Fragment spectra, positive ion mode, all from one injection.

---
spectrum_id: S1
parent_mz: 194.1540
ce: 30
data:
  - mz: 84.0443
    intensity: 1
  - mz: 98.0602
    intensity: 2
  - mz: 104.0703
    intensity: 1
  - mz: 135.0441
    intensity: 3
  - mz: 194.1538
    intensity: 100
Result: Best ion formula, uncertain: C12H20NO+. The call may need more than this one scan. RT 8.1 min.

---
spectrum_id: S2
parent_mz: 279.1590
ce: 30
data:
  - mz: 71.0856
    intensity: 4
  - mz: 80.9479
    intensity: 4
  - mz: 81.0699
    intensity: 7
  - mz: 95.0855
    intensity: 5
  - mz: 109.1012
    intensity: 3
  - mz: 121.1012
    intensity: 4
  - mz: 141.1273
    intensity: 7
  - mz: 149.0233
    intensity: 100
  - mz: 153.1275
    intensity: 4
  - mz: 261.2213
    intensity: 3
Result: C16H23O4+; most likely C16H22O4 as [M+H]+. No structure assigned. Likely class: Benzene and substituted derivatives. (p = 1.00). RT 1.0 min.
Ranked candidates for C16H22O4 [M+H]+: 0.27 Dibutyl phthalate, CCCCOC(=O)c1ccccc1C(=O)OCCCC | 0.07 Diisobutyl phthalate, CC(C)COC(=O)c1ccccc1C(=O)OCC(C)C | 0.66 none of these
Annotated peaks: 149.0233 C8H5O3+ (loss of C8H18O) | 141.1273 C9H17O+ (loss of C7H6O3) | 121.1012 C9H13+ (loss of C7H10O4) | 95.0855 C7H11+ (loss of C9H12O4) | 81.0699 C6H9+ (loss of C10H14O4) | 71.0856 C5H11+

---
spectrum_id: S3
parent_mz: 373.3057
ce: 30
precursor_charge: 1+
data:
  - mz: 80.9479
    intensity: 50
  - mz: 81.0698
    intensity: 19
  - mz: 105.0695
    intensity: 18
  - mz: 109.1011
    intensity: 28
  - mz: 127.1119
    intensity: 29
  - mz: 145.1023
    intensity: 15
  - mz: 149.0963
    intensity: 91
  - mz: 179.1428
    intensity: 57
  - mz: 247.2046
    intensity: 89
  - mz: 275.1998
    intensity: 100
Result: Fragments with one fitting formula: 149.0963 C10H13O+, 127.1119 C8H15O+, 109.1011 C8H13+, 105.0695 C8H9+, 81.0698 C6H9+. RT 0.7 min.

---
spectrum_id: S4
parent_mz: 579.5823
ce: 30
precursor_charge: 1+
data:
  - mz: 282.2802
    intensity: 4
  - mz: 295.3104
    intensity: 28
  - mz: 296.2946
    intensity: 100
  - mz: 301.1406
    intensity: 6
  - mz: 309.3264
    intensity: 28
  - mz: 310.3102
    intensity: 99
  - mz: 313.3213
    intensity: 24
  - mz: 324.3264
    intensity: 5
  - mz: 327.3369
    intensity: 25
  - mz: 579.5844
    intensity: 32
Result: [M+H]+ of C37H74N2O2; probably N-[2-(heptadecanoylamino)ethyl]octadecanamide, CCCCCCCCCCCCCCCCCC(=O)NCCNC(=O)CCCCCCCCCCCCCCCC or a near isomer. Likely class: Fatty Acyls. (p = 0.74). RT 6.7 min.
Ranked candidates for C37H74N2O2 [M+H]+: 0.74 N-[2-(heptadecanoylamino)ethyl]octadecanamide, CCCCCCCCCCCCCCCCCC(=O)NCCNC(=O)CCCCCCCCCCCCCCCC | 0.26 none of these
Annotated peaks: 579.5844 C37H75N2O2+ precursor | 327.3369 C20H43N2O+ | 324.3264 C21H42NO+ | 313.3213 C19H41N2O+ | 310.3102 C20H40NO+ | 309.3264 C20H41N2+ | 296.2946 C19H38NO+ | 295.3104 C19H39N2+

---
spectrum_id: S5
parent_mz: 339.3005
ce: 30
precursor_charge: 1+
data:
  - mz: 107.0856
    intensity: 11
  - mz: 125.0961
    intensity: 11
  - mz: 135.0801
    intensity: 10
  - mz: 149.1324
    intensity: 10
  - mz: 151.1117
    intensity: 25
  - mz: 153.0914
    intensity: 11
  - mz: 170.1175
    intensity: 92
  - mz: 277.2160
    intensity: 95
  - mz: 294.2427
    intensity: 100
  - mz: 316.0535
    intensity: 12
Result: Best ion formula, uncertain: C20H39N2O2+. A better scan would help confirm this. (p = 0.83). RT 0.9 min.
Annotated peaks: 294.2427 C18H32NO2+ (loss of C2H7N) | 170.1175 C9H16NO2+ (loss of C11H23N) | 153.0914 C9H13O2+ (loss of C11H26N2) | 151.1117 C10H15O+ (loss of C10H24N2O) | 149.1324 C11H17+ (loss of C9H22N2O2) | 135.0801 C9H11O+ | 125.0961 C8H13O+ | 107.0856 C8H11+

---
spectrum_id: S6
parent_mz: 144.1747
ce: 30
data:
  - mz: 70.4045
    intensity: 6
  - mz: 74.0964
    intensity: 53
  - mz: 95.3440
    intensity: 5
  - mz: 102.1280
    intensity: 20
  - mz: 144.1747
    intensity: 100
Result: C9H22N+; most likely C9H21N as [M+H]+. No structure assigned. Likely class: Organonitrogen compounds. (p = 0.82). RT 7.7 min.
Annotated peaks: 144.1747 C9H22N+ precursor | 102.1280 C6H16N+ (loss of C3H6) | 74.0964 C4H12N+ (loss of C5H10)

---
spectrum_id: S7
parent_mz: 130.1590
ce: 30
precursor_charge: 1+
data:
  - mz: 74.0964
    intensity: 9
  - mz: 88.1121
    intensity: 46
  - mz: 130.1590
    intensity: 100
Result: Composition C8H20N+; not identified further. Likely class: Organonitrogen compounds. (p = 1.00). RT 4.2 min.
Annotated peaks: 130.1590 C8H20N+ precursor | 88.1121 C5H14N+ (loss of C3H6) | 74.0964 C4H12N+ (loss of C4H8)

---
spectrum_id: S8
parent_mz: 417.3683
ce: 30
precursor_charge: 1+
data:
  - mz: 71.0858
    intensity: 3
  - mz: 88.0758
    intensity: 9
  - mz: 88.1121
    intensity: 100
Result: Best ion formula, uncertain: C23H49N2O4+. (p = 0.54). RT 1.5 min.
Annotated peaks: 88.1121 C5H14N+ | 88.0758 C4H10NO+

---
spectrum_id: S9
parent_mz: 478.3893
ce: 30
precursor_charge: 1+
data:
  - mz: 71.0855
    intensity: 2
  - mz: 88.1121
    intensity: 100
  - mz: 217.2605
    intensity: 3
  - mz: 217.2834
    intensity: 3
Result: Composition C29H52NO4+; not identified further. Likely class: Steroids and steroid derivatives. (p = 0.92). RT 4.1 min.
Annotated peaks: 88.1121 C5H14N+

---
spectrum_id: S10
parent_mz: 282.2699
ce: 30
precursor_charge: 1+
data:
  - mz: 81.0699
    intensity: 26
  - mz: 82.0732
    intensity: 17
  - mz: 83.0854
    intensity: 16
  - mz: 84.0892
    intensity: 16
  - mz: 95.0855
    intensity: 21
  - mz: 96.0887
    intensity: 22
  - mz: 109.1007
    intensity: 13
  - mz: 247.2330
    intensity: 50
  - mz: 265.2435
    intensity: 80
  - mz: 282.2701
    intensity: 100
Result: Best ion formula, uncertain: C18H34NO+. What was isolated is the M+2 isotope of that ion. RT 1.9 min.

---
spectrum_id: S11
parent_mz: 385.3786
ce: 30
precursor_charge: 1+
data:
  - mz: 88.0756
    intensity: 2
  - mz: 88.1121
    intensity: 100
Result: Best ion formula, uncertain: C23H49N2O2+. (p = 0.76). RT 1.3 min.
Annotated peaks: 88.1121 C5H14N+

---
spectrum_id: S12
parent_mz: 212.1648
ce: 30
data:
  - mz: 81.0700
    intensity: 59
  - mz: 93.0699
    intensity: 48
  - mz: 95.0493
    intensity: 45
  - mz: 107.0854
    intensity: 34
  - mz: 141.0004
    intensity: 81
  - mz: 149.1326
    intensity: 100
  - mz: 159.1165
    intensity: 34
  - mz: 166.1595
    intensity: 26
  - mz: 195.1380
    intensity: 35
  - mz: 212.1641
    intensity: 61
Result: C12H22NO2+; most likely C12H21NO2 as [M+H]+. No structure assigned. (p = 0.77). RT 0.5 min.
Annotated peaks: 212.1641 C12H22NO2+ precursor | 195.1380 C12H19O2+ (loss of NH3) | 166.1595 C11H20N+ (loss of CH2O2) | 159.1165 C12H15+ (loss of 2 H2O + NH3) | 149.1326 C11H17+ (loss of CH5NO2) | 107.0854 C8H11+ (loss of C4H11NO2) | 95.0493 C6H7O+ (loss of C6H15NO) | 93.0699 C7H9+ (loss of C5H13NO2) | 81.0700 C6H9+ (loss of C6H13NO2)

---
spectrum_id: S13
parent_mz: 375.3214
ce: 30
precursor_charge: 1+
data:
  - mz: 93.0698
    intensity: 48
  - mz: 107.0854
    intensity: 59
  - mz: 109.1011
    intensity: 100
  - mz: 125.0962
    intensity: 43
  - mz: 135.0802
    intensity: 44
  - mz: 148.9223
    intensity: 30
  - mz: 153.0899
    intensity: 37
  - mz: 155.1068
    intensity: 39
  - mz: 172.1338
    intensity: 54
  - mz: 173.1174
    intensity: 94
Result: Fragments with one fitting formula: 173.1174 C9H17O3+, 155.1068 C9H15O2+, 135.0802 C9H11O+, 125.0962 C8H13O+, 109.1011 C8H13+, 107.0854 C8H11+, 93.0698 C7H9+. RT 1.5 min.

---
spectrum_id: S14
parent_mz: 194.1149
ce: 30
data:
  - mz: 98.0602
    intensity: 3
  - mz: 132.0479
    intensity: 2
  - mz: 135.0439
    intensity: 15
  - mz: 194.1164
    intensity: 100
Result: Composition C9H17NNaO2+; not identified further. This ion alone may not settle the call. The spectrum may be mixed. RT 0.4 min.

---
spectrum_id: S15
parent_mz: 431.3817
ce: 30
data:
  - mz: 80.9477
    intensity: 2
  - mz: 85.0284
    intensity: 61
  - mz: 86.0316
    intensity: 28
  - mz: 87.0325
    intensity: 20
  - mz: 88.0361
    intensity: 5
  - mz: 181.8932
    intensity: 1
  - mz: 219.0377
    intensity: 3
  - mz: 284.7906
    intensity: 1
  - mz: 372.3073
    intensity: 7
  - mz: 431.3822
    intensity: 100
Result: Precursor loses C3H9N to 372.3073. Fragments with one fitting formula: 85.0284 C4H5O2+. RT 2.2 min.

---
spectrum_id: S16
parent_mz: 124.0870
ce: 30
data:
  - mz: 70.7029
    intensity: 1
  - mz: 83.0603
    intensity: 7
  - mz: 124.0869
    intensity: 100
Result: Composition C6H10N3+; not identified further. Possibly formed in the source. (p = 0.97). RT 1.7 min.
Annotated peaks: 124.0869 C6H10N3+ precursor | 83.0603 C4H7N2+ (loss of C2H3N)

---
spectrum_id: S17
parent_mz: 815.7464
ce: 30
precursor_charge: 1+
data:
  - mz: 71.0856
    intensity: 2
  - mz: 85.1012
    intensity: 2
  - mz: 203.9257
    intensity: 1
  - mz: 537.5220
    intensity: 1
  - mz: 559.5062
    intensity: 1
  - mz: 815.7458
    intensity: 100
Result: Best ion formula, uncertain: C51H100NaO5+. RT 11.3 min.
Annotated peaks: 815.7458 C51H100NaO5+ precursor | 559.5062 C35H68NaO3+ | 85.1012 C6H13+ | 71.0856 C5H11+

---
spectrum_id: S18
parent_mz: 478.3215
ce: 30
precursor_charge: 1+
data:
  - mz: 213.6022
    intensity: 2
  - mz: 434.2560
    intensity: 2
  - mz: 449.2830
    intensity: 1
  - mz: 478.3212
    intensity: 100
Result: Composition C33H40N3+; not identified further. A better scan would help confirm this. RT 1.4 min.

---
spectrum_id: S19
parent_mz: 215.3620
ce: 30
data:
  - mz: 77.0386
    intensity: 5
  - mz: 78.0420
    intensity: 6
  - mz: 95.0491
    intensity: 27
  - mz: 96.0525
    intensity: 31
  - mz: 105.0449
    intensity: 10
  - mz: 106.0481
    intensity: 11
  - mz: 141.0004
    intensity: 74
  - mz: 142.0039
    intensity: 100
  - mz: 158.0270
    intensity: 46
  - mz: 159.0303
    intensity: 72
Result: No annotation. RT 0.6 min.

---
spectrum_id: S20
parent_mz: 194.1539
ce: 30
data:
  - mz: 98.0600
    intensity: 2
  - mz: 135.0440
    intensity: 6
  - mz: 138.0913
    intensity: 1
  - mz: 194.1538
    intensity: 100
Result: Best ion formula, uncertain: C12H20NO+. The spectrum may be mixed. RT 1.5 min.

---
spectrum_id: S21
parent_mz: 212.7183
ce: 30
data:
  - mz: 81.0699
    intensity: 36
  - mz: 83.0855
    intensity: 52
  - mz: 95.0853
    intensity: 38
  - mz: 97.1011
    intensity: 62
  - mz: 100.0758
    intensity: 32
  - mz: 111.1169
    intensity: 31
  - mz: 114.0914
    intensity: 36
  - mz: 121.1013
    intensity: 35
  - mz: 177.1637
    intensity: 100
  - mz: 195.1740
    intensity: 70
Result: Not annotated. RT 2.5 min.

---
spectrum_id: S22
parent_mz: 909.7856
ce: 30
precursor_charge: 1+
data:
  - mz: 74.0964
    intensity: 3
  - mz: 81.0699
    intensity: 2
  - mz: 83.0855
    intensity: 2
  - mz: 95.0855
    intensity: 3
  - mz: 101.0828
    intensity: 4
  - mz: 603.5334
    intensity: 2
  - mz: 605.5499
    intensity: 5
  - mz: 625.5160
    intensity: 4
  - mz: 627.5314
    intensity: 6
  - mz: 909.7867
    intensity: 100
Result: C57H106NaO6+; most likely C57H106O6 as [M+Na]+. No structure assigned. Likely class: Glycerolipids. (p = 0.87). RT 11.1 min.
Annotated peaks: 909.7867 C57H106NaO6+ precursor | 627.5314 C39H72NaO4+ | 625.5160 C39H70NaO4+ | 605.5499 C39H73O4+ | 95.0855 C7H11+ | 83.0855 C6H11+ | 81.0699 C6H9+

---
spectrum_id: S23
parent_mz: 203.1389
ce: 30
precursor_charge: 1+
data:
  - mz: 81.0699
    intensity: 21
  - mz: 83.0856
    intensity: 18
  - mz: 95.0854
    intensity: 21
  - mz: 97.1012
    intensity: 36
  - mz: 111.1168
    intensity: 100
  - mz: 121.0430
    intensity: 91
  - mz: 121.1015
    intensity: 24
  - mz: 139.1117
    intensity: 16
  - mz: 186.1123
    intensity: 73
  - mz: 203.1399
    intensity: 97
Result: Composition C9H19N2O3+; not identified further. A better scan would help confirm this. (p = 0.95). RT 0.5 min.
Annotated peaks: 203.1399 C9H19N2O3+ precursor | 186.1123 C9H16NO3+ (loss of NH3) | 111.1168 C8H15+ (loss of CH4N2O3) | 97.1012 C7H13+ (loss of C2H6N2O3) | 95.0854 C7H11+ (loss of C2H8N2O3) | 83.0856 C6H11+ (loss of C3H8N2O3) | 81.0699 C6H9+ (loss of C3H10N2O3)

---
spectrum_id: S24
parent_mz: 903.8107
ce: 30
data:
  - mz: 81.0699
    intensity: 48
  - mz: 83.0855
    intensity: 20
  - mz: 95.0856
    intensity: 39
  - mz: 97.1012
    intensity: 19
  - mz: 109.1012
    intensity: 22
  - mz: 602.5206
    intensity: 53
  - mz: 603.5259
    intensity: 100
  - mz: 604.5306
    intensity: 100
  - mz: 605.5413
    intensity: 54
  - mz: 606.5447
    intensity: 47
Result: Fragments with one fitting formula: 109.1012 C8H13+, 97.1012 C7H13+, 95.0856 C7H11+, 83.0855 C6H11+, 81.0699 C6H9+. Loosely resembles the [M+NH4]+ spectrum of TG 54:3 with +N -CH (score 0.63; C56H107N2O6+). RT 10.4 min.

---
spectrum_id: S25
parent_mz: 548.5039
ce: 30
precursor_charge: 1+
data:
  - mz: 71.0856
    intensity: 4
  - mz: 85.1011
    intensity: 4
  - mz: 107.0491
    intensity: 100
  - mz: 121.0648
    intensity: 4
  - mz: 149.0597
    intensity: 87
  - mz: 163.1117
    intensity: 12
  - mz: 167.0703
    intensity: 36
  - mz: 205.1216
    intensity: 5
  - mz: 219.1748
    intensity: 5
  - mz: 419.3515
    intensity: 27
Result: [M+NH4]+ of C35H62O3; probably Irganox 1076, CCCCCCCCCCCCCCCCCCOC(=O)CCc1cc(C(C)(C)C)c(O)c(C(C)(C)C)c1 or a near isomer. Likely class: Fatty Acyls. (p = 0.82). RT 6.7 min.
Ranked candidates for C35H62O3 [M+NH4]+: 0.82 Irganox 1076, CCCCCCCCCCCCCCCCCCOC(=O)CCc1cc(C(C)(C)C)c(O)c(C(C)(C)C)c1 | 0.18 none of these
Annotated peaks: 419.3515 C27H47O3+ (loss of C8H19N) | 219.1748 C15H23O+ | 205.1216 C13H17O2+ | 167.0703 C9H11O3+ | 163.1117 C11H15O+ | 149.0597 C9H9O2+ | 107.0491 C7H7O+ | 71.0856 C5H11+

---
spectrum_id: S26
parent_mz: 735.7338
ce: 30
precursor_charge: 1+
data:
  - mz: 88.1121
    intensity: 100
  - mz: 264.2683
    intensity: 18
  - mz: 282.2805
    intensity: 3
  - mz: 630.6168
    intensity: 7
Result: Fragments with one fitting formula: 88.1121 C5H14N+. Candidate ion formulas, none certain: C47H95N2O3+ (score 0.38, explains 67%). RT 7.5 min.

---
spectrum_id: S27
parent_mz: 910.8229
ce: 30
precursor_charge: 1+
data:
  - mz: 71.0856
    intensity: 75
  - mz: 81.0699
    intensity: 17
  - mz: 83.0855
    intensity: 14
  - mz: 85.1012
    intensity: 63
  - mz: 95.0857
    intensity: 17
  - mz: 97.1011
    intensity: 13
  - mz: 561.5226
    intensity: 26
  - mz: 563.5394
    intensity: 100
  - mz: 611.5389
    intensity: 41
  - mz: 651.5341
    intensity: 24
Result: Best ion formula, uncertain: C59H108NO5+. (p = 0.52). RT 10.8 min.
Annotated peaks: 611.5389 C41H71O3+ | 563.5394 C37H71O3+ | 561.5226 C37H69O3+ | 97.1011 C7H13+ | 95.0857 C7H11+ | 85.1012 C6H13+ | 83.0855 C6H11+ | 81.0699 C6H9+ | 71.0856 C5H11+

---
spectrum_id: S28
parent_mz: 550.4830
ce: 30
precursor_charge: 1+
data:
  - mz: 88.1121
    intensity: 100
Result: Fragments with one fitting formula: 88.1121 C5H14N+. Candidate ion formulas, none certain: C34H64NO4+ (score 0.85, explains 69%). RT 4.0 min.

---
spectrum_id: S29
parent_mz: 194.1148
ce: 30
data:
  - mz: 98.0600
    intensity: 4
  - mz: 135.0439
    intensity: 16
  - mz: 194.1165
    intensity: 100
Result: Composition C9H17NNaO2+; not identified further. This ion alone may not settle the call. RT 1.6 min.

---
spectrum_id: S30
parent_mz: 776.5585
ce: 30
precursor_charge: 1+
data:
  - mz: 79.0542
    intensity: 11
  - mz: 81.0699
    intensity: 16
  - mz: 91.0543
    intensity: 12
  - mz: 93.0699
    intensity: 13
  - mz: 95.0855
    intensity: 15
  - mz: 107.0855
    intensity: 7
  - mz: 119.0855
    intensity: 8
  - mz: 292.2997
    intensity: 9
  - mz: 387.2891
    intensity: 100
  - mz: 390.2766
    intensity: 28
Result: Likely the lipid PE O-40:7 (C45H78NO7P, [M+H]+). (p = 0.89). RT 5.3 min.
Annotated peaks: 390.2766 C20H41NO4P+ | 387.2891 C25H39O3+ | 292.2997 C20H38N+ | 119.0855 C9H11+ | 107.0855 C8H11+ | 95.0855 C7H11+ | 93.0699 C7H9+ | 91.0543 C7H7+ | 81.0699 C6H9+ | 79.0542 C6H7+

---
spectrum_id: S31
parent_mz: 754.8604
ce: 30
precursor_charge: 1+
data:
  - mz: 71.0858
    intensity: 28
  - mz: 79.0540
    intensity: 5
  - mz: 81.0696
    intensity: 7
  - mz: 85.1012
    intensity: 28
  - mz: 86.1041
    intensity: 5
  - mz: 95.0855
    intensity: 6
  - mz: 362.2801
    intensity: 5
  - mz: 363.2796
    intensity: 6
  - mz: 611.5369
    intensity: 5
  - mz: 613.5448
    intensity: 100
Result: Fragments with one fitting formula: 95.0855 C7H11+, 85.1012 C6H13+, 81.0696 C6H9+, 71.0858 C5H11+. RT 5.4 min.

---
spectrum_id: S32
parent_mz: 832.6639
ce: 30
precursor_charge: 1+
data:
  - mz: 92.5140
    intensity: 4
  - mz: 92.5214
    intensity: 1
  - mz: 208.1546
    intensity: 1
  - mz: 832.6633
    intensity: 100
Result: Composition C48H91NNaO8+; not identified further. This ion alone may not settle the call. RT 6.9 min.

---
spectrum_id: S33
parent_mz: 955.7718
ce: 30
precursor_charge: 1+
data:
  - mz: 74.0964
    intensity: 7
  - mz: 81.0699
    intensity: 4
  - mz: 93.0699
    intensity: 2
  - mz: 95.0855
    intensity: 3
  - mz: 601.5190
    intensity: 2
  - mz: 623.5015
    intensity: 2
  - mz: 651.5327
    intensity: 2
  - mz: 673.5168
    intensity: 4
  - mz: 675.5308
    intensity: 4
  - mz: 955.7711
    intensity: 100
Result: Composition C61H104NaO6+; not identified further. Likely class: Glycerolipids. (p = 0.94). RT 10.2 min.
Annotated peaks: 955.7711 C61H104NaO6+ precursor | 675.5308 C43H72NaO4+ | 601.5190 C39H69O4+ | 95.0855 C7H11+ | 93.0699 C7H9+ | 81.0699 C6H9+

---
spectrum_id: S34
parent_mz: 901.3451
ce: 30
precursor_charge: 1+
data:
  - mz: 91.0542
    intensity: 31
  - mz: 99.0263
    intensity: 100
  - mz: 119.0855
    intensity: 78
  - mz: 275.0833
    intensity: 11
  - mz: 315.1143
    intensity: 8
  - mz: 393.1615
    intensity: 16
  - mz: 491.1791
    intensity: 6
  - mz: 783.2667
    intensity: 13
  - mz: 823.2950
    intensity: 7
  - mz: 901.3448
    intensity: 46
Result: Fragments with one fitting formula: 119.0855 C9H11+, 91.0542 C7H7+. RT 3.7 min.

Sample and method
Sample origin: Homo sapiens
MS platform: Thermo Q Exactive HF hybrid Orbitrap
Time: 6 days
Mass range: lowmz
Material: iPSC-derived cardiomyocytes
Method: reversed phase C18, positive mode
Genotype: HADHA knockout
Treatment: fatty acid supplementation
Project: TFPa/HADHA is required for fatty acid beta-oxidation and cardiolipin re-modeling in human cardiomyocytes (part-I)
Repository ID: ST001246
